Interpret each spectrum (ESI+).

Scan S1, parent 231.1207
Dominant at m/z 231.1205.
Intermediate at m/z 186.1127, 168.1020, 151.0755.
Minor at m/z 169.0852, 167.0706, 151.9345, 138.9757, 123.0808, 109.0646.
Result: Ion formula C9H20NaO5+; adduct and structure open. Another ion of the same compound would help confirm this. Observed at 2.7 min.

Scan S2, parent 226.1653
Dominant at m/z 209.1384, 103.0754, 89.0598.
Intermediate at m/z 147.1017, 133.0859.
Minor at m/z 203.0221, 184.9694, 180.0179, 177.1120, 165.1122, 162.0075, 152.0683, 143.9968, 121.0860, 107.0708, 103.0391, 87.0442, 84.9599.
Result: Likely COCCOCCOCCOCCO (C9H20O5, [M+NH4]+). Observed at 2.9 min.
Peak formulas, by exact mass: 89.0598 C4H9O2+ (loss of C5H15NO3); 103.0754 C5H11O2+ (loss of C4H13NO3); 121.0860 C5H13O3+ (loss of C4H11NO2); 133.0859 C6H13O3+ (loss of C3H11NO2); 147.1017 C7H15O3+ (loss of C2H9NO2); 165.1122 C7H17O4+ (loss of C2H7NO); 177.1120 C8H17O4+ (loss of CH7NO); 209.1384 C9H21O5+ (loss of NH3)
Candidates for C9H20O5 [M+NH4]+, with the chance of each: COCCOCCOCCOCCO, p=0.80; not listed, p=0.20

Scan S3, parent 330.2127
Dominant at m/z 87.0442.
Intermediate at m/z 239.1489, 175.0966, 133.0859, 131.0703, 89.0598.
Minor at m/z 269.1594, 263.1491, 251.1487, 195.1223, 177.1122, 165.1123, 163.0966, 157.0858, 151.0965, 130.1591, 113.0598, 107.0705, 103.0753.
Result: Ion C13H32NO8+, likely [M+NH4]+ of C13H28O8; structure open. Class: Organooxygen compounds. Observed at 3.2 min.
Peak formulas, by exact mass: 87.0442 C4H7O2+; 89.0598 C4H9O2+; 131.0703 C6H11O3+ (loss of C7H21NO5); 133.0859 C6H13O3+ (loss of C7H19NO5); 175.0966 C8H15O4+ (loss of C5H17NO4); 177.1122 C8H17O4+ (loss of C5H15NO4); 239.1489 C10H23O6+ (loss of C3H9NO2); 251.1487 C11H23O6+ (loss of C2H9NO2); 263.1491 C12H23O6+ (loss of CH9NO2); 269.1594 C11H25O7+ (loss of C2H7NO)
Candidates for C13H28O8 [M+NH4]+, with the chance of each: OCCOCCOCCOCCOCCOCC(O)CO, p=0.06; COC(O)COCCOCCOCCOCCOCCO, p=0.05; not listed, p=0.89

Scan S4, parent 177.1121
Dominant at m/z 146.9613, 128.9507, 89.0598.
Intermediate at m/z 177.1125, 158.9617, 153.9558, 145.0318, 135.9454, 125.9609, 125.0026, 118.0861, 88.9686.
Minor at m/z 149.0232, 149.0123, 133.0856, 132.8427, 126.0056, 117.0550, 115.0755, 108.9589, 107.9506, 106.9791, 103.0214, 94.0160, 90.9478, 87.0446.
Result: Ion formula C8H17O4+; adduct and structure open. Some main peaks are unassigned, so the spectrum may be mixed. Observed at 2.6 min.

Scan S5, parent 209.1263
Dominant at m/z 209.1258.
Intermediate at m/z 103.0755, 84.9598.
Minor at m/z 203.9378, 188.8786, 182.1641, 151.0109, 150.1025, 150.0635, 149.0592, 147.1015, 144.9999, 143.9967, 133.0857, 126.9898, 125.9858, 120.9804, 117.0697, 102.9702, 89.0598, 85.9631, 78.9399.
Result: Small ions: 147.1015 C7H15O3+, 133.0857 C6H13O3+, 117.0697 C9H9+, 103.0755 C5H11O2+, 89.0598 C4H9O2+. Commonly read as 133.0857 (polyethylene glycol unit), 89.0598 (polyethylene glycol unit), though other structures fit. Observed at 3.0 min.

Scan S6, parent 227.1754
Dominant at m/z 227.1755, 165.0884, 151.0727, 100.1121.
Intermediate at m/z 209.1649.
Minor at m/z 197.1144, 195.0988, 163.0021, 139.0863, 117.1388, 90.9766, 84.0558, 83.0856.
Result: Ion formula C12H23N2O2+; adduct and structure open. A better scan would help confirm this. Some main peaks are unassigned, so the spectrum may be mixed. Observed at 3.0 min.

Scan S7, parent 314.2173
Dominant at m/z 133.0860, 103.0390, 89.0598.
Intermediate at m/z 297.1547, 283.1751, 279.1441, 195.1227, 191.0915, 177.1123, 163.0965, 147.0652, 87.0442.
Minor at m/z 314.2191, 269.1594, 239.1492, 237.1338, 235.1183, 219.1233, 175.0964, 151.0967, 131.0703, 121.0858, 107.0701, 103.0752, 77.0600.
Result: Ion formula probably C13H32NO7+. Observed at 3.0 min.
Peak formulas, by exact mass: 87.0442 C4H7O2+; 89.0598 C4H9O2+; 103.0390 C4H7O3+; 131.0703 C6H11O3+ (loss of C7H21NO4); 133.0860 C6H13O3+ (loss of C7H19NO4); 147.0652 C6H11O4+ (loss of C7H21NO3); 151.0967 C6H15O4+ (loss of C7H17NO3); 163.0965 C7H15O4+ (loss of C6H17NO3); 195.1227 C8H19O5+ (loss of C5H13NO2); 219.1233 C10H19O5+ (loss of C3H13NO2); 239.1492 C10H23O6+ (loss of C3H9NO); 283.1751 C12H27O7+ (loss of CH5N); 314.2191 C13H32NO7+ precursor

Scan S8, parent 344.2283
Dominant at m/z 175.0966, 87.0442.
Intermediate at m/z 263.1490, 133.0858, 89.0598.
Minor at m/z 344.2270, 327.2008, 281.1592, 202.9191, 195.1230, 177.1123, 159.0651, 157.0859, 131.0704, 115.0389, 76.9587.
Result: Likely heptaethylene glycol, OCCOCCOCCOCCOCCOCCOCCO (C14H30O8, [M+NH4]+). Class: Organooxygen compounds. Observed at 2.7 min.
Peak formulas, by exact mass: 87.0442 C4H7O2+; 89.0598 C4H9O2+; 131.0704 C6H11O3+; 133.0858 C6H13O3+; 157.0859 C8H13O3+ (loss of C6H21NO5); 175.0966 C8H15O4+ (loss of C6H19NO4); 177.1123 C8H17O4+ (loss of C6H17NO4); 195.1230 C8H19O5+ (loss of C6H15NO3); 263.1490 C12H23O6+ (loss of C2H11NO2); 327.2008 C14H31O8+ (loss of NH3); 344.2270 C14H34NO8+ precursor
Candidates for C14H30O8 [M+NH4]+, with the chance of each: heptaethylene glycol, OCCOCCOCCOCCOCCOCCOCCO, p=0.84; not listed, p=0.16

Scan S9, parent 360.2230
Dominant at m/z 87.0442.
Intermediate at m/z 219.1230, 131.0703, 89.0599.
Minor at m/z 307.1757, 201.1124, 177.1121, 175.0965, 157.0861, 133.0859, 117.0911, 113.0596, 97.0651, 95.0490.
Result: Ion formula probably C14H34NO9+. Another ion of the same compound would help confirm this. Observed at 3.1 min.
Peak formulas, by exact mass: 87.0442 C4H7O2+; 89.0599 C4H9O2+; 113.0596 C6H9O2+; 131.0703 C6H11O3+; 133.0859 C6H13O3+; 175.0965 C8H15O4+ (loss of C6H19NO5); 307.1757 C14H27O7+ (loss of 2 H2O + NH3)

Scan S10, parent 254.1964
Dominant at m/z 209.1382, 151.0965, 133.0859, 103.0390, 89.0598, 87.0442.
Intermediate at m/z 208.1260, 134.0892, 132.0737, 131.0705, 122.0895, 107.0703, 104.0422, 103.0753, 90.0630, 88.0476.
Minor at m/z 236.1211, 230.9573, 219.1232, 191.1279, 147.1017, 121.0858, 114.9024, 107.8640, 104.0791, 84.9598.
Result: Ion C11H28NO5+, likely [M+NH4]+ of C11H24O5; structure open. Observed at 2.7 min.
Peak formulas, by exact mass: 87.0442 C4H7O2+ (loss of C7H21NO3); 89.0598 C4H9O2+ (loss of C7H19NO3); 103.0390 C4H7O3+ (loss of C7H21NO2); 103.0753 C5H11O2+ (loss of C6H17NO3); 107.0703 C4H11O3+ (loss of C7H17NO2); 121.0858 C5H13O3+ (loss of C6H15NO2); 131.0705 C6H11O3+ (loss of C5H17NO2); 133.0859 C6H13O3+ (loss of C5H15NO2); 151.0965 C6H15O4+ (loss of C5H13NO); 191.1279 C9H19O4+ (loss of C2H9NO); 209.1382 C9H21O5+ (loss of C2H7N)

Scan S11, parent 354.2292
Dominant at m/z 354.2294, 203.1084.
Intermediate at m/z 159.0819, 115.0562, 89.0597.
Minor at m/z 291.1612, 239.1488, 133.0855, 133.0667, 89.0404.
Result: Small ions: 133.0855 C6H13O3+, 89.0597 C4H9O2+. Commonly read as 89.0597 (polyethylene glycol unit), though other structures fit. Observed at 3.0 min.

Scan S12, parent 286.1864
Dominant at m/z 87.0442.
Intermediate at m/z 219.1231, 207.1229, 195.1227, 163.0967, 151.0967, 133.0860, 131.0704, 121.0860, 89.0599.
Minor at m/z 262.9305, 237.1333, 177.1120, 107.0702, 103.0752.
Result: Ion C11H28NO7+, likely [M+NH4]+ of C11H24O7; structure open. Class: Organooxygen compounds. Observed at 2.8 min.
Peak formulas, by exact mass: 87.0442 C4H7O2+ (loss of C7H21NO5); 89.0599 C4H9O2+ (loss of C7H19NO5); 103.0752 C5H11O2+ (loss of C6H17NO5); 121.0860 C5H13O3+ (loss of C6H15NO4); 131.0704 C6H11O3+ (loss of C5H17NO4); 133.0860 C6H13O3+ (loss of C5H15NO4); 151.0967 C6H15O4+ (loss of C5H13NO3); 195.1227 C8H19O5+ (loss of C3H9NO2); 207.1229 C9H19O5+ (loss of C2H9NO2); 219.1231 C10H19O5+ (loss of CH9NO2); 237.1333 C10H21O6+ (loss of CH7NO)
Candidates for C11H24O7 [M+NH4]+, with the chance of each: COC(O)COCCOCCOCCOCCO, p=0.23; not listed, p=0.77

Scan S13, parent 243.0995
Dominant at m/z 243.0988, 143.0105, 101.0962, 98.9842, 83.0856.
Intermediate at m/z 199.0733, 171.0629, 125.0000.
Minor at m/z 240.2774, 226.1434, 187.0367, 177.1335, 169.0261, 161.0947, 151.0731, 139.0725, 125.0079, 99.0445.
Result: Tentatively 2-butoxyethyl 2-hydroxyethyl hydrogen phosphate, CCCCOCCOP(=O)(O)OCCO (C8H19O6P, [M+H]+). Class: Organic phosphoric acids and derivatives. Observed at 3.0 min.
Peak formulas, by exact mass: 83.0856 C6H11+ (loss of C2H9O6P); 98.9842 H4O4P+ (loss of C8H16O2); 99.0445 C5H7O2+ (loss of C3H13O4P); 101.0962 C6H13O+ (loss of C2H7O5P); 125.0000 C2H6O4P+ (loss of C6H14O2); 143.0105 C2H8O5P+ (loss of C6H12O); 169.0261 C4H10O5P+ (loss of C4H10O); 187.0367 C4H12O6P+ (loss of C4H8); 199.0733 C6H16O5P+ (loss of C2H4O); 243.0988 C8H20O6P+ precursor
Candidates for C8H19O6P [M+H]+, with the chance of each: 2-butoxyethyl 2-hydroxyethyl hydrogen phosphate, CCCCOCCOP(=O)(O)OCCO, p=0.62; not listed, p=0.38

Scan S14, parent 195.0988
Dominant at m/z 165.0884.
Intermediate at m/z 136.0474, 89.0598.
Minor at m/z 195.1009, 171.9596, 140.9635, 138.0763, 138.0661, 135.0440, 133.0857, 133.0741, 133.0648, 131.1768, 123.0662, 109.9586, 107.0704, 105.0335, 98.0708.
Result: Precursor loses CH2O to 165.0884. Small ions: 138.0661 C6H8N3O+, 133.0857 C6H13O3+, 89.0598 C4H9O2+. Commonly read as 89.0598 (polyethylene glycol unit), though other structures fit. Observed at 3.0 min.

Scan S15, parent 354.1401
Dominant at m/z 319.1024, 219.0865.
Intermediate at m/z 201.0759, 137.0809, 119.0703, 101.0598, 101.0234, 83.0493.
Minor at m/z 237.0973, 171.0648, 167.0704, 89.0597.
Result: Precursor loses H2O + NH3 to 319.1024. Small ions: 137.0809 C5H13O4+, 119.0703 C5H11O3+, 101.0598 C5H9O2+, 101.0234 C4H5O3+, 83.0493 C5H7O+. Observed at 2.9 min.

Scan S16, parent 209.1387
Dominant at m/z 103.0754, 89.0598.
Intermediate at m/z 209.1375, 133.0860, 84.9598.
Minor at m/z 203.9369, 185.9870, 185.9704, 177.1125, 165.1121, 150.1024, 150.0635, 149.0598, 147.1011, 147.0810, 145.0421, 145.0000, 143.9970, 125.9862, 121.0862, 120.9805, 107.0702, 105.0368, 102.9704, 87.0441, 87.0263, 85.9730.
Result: Likely COCCOCCOCCOCCO (C9H20O5, [M+H]+). Class: Organooxygen compounds. Observed at 2.9 min.
Peak formulas, by exact mass: 89.0598 C4H9O2+ (loss of C5H12O3); 103.0754 C5H11O2+ (loss of C4H10O3); 133.0860 C6H13O3+ (loss of C3H8O2); 147.1011 C7H15O3+ (loss of C2H6O2); 209.1375 C9H21O5+ precursor
Candidates for C9H20O5 [M+H]+, with the chance of each: COCCOCCOCCOCCO, p=0.81; not listed, p=0.19

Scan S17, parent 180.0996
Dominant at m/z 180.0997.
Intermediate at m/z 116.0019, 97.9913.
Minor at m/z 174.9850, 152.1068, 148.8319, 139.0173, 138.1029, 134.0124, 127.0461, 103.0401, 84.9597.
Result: Small ions: 138.1029 C7H12N3+. Observed at 3.2 min.

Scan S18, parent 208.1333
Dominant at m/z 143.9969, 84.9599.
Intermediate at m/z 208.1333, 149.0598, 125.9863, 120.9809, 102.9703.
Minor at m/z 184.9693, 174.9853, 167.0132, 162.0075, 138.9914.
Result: Ion formula probably C12H18NO2+. Some main peaks are unassigned, so the spectrum may be mixed. Observed at 3.1 min.

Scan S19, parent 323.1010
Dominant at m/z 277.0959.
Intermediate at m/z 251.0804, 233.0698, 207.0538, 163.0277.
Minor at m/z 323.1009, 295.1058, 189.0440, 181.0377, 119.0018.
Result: Reads as metal adduct ion. Observed at 2.6 min.

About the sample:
Instrument: Q Exactive
Sample: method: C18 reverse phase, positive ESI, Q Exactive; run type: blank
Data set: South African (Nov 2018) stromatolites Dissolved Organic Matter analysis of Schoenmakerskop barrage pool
